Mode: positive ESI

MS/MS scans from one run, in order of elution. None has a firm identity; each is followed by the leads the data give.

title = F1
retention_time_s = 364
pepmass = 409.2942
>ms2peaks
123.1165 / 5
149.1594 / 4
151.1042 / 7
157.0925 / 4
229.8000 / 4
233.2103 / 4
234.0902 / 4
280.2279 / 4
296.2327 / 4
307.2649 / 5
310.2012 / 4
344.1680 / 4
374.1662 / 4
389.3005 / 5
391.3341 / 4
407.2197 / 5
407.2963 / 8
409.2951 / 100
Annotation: Tentative composition C24H41O5+.

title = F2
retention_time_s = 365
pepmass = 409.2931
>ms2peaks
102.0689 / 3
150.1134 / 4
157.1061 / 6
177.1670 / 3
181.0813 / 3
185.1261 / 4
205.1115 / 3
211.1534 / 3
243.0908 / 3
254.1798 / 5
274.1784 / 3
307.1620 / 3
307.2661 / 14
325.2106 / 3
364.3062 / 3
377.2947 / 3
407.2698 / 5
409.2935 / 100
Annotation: Unassigned.

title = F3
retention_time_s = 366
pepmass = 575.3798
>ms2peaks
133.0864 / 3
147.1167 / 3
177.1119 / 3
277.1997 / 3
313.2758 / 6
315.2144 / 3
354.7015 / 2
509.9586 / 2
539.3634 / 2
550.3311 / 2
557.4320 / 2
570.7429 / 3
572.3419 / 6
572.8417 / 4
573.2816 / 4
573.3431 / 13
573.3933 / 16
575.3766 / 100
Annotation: Small ions: 147.1167 C11H15+, 133.0864 C6H13O3+.

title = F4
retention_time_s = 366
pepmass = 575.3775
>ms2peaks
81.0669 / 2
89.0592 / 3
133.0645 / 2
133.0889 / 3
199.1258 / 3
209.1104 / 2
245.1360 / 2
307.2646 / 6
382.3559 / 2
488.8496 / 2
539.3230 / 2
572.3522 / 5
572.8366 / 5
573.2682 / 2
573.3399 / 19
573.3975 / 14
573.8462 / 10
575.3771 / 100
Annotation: Tentative composition C28H56NaO10+. This scan alone may not settle the call.

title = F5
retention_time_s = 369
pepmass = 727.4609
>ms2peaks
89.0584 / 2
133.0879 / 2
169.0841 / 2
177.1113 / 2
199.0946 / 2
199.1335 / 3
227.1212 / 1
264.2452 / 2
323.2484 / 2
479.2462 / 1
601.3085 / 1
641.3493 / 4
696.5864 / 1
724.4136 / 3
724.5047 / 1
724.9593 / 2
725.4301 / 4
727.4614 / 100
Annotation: Tentative composition C39H67O12+. This scan alone may not settle the call.

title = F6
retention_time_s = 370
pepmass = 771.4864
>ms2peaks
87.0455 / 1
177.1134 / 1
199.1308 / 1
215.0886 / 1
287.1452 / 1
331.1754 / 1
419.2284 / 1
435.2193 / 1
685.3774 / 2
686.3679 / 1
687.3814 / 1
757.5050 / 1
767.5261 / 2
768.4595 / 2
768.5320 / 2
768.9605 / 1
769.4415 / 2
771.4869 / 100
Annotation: Tentative composition C41H71O13+. This scan alone may not settle the call.

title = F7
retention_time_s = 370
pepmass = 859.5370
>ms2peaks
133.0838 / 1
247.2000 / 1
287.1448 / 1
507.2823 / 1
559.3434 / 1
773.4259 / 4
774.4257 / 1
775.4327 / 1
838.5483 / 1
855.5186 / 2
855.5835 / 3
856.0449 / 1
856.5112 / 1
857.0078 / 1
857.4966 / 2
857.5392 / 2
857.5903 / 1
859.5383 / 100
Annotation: Tentative composition C43H80NaO15+. This scan alone may not settle the call.

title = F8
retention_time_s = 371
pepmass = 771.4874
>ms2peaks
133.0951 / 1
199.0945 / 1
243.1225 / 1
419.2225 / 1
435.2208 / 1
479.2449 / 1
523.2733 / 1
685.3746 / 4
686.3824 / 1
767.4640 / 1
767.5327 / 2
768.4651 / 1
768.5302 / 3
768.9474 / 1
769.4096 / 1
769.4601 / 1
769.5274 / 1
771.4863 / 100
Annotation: Tentative composition C41H71O13+. This scan alone may not settle the call.

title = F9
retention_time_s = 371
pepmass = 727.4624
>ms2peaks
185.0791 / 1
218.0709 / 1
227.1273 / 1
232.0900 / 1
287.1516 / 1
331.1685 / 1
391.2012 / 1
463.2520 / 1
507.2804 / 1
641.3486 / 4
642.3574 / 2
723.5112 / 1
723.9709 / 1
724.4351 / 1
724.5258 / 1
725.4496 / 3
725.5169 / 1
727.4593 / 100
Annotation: Tentative composition C39H67O12+. This scan alone may not settle the call.

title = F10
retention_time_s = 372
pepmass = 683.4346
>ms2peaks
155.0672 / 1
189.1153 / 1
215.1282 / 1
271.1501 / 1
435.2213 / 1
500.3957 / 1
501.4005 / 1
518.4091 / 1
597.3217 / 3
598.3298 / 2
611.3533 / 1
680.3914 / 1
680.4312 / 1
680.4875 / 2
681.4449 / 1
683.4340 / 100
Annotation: Tentative composition C37H63O11+. This scan alone may not settle the call.

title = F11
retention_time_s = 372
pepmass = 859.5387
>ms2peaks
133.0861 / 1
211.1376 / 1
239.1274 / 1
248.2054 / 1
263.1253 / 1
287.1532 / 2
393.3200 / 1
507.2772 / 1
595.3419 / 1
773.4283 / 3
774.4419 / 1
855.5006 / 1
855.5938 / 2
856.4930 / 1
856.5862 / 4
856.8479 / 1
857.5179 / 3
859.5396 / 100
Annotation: Tentative composition C43H80NaO15+. This scan alone may not settle the call.

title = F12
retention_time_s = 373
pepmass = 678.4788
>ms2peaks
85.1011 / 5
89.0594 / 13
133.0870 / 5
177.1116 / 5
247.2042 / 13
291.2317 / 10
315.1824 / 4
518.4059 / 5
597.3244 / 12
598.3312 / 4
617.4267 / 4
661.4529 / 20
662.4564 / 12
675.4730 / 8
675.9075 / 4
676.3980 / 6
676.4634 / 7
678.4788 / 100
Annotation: Tentative composition C35H68NO11+. This scan alone may not settle the call.

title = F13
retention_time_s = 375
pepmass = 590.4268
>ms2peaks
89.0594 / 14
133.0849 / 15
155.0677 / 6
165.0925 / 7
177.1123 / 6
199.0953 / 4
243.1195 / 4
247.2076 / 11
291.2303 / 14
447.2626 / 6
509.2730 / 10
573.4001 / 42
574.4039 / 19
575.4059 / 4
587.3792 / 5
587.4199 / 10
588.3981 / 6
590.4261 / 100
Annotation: Tentative composition C31H60NO9+. This scan alone may not settle the call.

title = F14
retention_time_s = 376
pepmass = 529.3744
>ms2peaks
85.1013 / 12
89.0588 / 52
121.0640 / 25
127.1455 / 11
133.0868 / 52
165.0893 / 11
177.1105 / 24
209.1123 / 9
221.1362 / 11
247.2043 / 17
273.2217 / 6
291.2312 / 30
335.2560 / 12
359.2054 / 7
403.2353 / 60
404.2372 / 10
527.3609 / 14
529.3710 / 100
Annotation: The ion is C29H53O8+. This ion alone may not settle the call.
Annotated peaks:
  529.3710: precursor
  359.2054: C18H31O7+
  291.2312: C19H31O2+
  273.2217: C19H29O+
  121.0640: C8H9O+
  85.1013: C6H13+

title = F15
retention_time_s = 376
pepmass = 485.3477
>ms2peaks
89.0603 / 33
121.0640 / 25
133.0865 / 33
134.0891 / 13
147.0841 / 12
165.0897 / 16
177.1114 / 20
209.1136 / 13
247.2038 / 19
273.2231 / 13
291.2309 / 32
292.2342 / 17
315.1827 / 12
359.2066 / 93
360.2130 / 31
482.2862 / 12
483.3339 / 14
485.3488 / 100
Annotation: [M+H]+ of C27H48O7; a weak lead is CCCCCCCCCc1ccc(OCCOCCOCCOCCOCCOCCO)cc1 or something close to it. Likely class: Benzene and substituted derivatives. This scan alone may not settle the call.
Annotated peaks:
  485.3488: precursor
  359.2066: C18H31O7+
  291.2309: C19H31O2+
  121.0640: C8H9O+
Chance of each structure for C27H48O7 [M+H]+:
  CCCCCCCCCc1ccc(OCCOCCOCCOCCOCCOCCO)cc1: 0.11
  CCCCCCC(C)(C)c1ccc(OCCOCCOCCOCCOCCOCCO)cc1: 0.10
  not listed: 0.79

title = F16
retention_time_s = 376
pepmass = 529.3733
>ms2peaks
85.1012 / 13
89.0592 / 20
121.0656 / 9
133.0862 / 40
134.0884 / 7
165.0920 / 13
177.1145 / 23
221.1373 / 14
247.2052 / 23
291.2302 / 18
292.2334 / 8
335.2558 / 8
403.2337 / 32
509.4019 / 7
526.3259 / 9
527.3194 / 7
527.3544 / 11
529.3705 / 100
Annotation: Small ions: 133.0862 C6H13O3+, 121.0656 C8H9O+, 89.0592 C4H9O2+, 85.1012 C6H13+.

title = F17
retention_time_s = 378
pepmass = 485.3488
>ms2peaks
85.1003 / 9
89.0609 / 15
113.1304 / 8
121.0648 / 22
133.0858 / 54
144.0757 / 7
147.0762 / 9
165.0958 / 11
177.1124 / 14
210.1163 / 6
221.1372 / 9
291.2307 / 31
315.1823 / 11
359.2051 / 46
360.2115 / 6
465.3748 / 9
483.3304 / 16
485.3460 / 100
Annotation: Likely formula C27H48O7 ([M+H]+, ion C27H49O7+). Likely class: Benzene and substituted derivatives. This scan alone may not settle the call.
Annotated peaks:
  485.3460: precursor
  359.2051: C18H31O7+
  291.2307: C19H31O2+
  121.0648: C8H9O+
  85.1003: C6H13+
Chance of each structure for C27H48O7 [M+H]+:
  CCCCCCCCCc1ccc(OCCOCCOCCOCCOCCOCCO)cc1: 0.10
  CCCCCCC(C)(C)c1ccc(OCCOCCOCCOCCOCCOCCO)cc1: 0.09
  not listed: 0.81

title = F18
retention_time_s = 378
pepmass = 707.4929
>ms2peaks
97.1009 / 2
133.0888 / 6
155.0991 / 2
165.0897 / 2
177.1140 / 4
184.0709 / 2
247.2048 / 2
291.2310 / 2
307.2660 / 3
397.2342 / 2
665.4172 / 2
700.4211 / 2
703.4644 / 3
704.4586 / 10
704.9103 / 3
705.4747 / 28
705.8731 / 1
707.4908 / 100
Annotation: Tentative composition C46H69NaO2P+. This scan alone may not settle the call.

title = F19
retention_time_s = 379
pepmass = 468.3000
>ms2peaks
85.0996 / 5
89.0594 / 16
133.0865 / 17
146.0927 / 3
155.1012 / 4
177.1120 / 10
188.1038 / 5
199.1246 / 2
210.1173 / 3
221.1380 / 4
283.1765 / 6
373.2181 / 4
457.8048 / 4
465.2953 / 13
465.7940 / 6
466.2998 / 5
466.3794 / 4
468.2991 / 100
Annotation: Small ions: 133.0865 C6H13O3+, 89.0594 C4H9O2+.

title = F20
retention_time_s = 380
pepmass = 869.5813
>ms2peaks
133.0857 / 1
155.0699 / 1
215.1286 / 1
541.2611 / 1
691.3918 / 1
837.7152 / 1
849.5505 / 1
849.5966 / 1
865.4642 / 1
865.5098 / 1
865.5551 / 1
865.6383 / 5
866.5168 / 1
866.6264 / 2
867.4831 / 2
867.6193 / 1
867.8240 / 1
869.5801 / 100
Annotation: Tentative composition C42H86NaO16+. This ion alone may not settle the call.

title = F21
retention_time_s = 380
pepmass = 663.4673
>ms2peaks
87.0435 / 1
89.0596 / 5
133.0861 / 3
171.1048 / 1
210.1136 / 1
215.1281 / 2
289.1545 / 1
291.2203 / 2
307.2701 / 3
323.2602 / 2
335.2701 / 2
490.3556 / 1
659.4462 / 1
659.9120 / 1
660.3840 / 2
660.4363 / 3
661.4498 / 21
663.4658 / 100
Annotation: Tentative composition C33H68NaO11+. This ion alone may not settle the call.

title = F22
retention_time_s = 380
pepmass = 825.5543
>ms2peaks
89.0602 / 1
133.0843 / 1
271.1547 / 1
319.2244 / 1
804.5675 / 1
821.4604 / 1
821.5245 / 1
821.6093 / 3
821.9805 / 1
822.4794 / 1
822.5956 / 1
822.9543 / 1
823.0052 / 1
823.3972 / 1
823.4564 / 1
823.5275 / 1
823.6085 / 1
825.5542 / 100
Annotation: Tentative composition C40H82NaO15+. This ion alone may not settle the call.

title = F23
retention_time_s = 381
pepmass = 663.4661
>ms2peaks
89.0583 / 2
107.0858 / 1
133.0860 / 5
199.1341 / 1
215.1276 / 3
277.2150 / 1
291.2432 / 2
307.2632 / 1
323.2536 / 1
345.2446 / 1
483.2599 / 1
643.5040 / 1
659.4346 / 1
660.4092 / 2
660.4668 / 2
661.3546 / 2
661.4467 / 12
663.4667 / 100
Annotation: The ion is C33H68NaO11+. This ion alone may not settle the call.

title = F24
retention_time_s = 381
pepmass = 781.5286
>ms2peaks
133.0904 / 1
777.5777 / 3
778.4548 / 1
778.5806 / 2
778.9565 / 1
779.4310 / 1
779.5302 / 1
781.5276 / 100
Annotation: Tentative composition C38H78NaO14+. This ion alone may not settle the call.

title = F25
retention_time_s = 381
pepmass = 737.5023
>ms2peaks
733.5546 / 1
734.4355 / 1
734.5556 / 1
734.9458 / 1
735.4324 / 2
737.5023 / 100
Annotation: Tentative composition C36H74NaO13+. This scan alone may not settle the call.
